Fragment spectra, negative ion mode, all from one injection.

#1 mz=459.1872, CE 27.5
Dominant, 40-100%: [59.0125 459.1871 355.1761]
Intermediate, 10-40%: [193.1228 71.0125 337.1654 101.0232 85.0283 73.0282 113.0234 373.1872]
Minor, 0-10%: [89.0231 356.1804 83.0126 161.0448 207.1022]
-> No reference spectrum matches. Formula candidates: C22H27N4O7-, score 0.17. Neutral losses: C3H2O3 to 373.1872.

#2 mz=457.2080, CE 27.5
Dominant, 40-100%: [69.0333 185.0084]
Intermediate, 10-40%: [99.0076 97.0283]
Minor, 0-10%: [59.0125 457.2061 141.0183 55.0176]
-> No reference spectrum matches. Formula candidates: C23H29N4O6-, score 0.19.

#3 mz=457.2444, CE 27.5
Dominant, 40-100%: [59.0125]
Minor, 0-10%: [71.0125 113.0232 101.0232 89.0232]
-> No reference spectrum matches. Formula candidates: C24H33N4O5-, score 0.21.

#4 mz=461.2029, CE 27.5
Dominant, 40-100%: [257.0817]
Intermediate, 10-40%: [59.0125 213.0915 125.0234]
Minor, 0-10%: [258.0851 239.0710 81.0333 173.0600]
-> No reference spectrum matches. Formula candidates: C22H29N4O7-, score 0.21.

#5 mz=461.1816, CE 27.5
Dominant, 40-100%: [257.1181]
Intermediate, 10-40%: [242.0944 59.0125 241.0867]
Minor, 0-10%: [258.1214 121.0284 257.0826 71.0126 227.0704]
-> Likely formula C24H30O9 ([M-H]-, ion C24H29O9-).
Peak formulas, by exact mass: 257.1181: C16H17O3- | 257.0826: C15H13O4- | 242.0944: C15H14O3-• | 241.0867: C15H13O3- | 227.0704: C14H11O3- | 121.0284: C7H5O2-

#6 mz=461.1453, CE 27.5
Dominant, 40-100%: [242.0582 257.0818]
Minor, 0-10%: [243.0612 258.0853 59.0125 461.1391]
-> Likely formula C23H26O10 ([M-H]-, ion C23H25O10-).
Candidates for C23H26O10 [M-H]-, with the chance of each: COc1ccc(C=Cc2cc(O)cc(OC3OC(COC(C)=O)C(O)C(O)C3O)c2)cc1O, p=0.11 | other, p=0.89
Peak formulas, by exact mass: 257.0818: C15H13O4- | 242.0582: C14H10O4-•

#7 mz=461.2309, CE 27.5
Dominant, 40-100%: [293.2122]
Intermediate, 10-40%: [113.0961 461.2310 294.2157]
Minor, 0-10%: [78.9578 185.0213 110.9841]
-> Likely formula C22H39O8P ([M-H]-, ion C22H38O8P-). Class: Glycerophospholipids.
Candidates for C22H39O8P [M-H]-, with the chance of each: CCC=CCC1OC1CC=CCCCCCCCC(=O)OCC(O)COP(=O)(O)OC (in silico), p=0.15 | CCCCCC(=O)C=CC=CCCCCCCCC(=O)OCC(O)COP(=O)(O)OC (in silico), p=0.07 | other, p=0.78
Peak formulas, by exact mass: 461.2310: precursor | 293.2122: C18H29O3- | 185.0213: C4H10O6P- | 113.0961: C7H13O-

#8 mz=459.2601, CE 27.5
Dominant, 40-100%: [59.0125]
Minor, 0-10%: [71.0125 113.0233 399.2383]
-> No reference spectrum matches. Formula candidates: C24H35N4O5-, score 0.17.

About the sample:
Species named by the depositors: Dioscorea bulbifera
Instrument: Q Exactive
Study: Reference metabolome of Dioscorea bulbifera, several tissues, redundant spectra removed
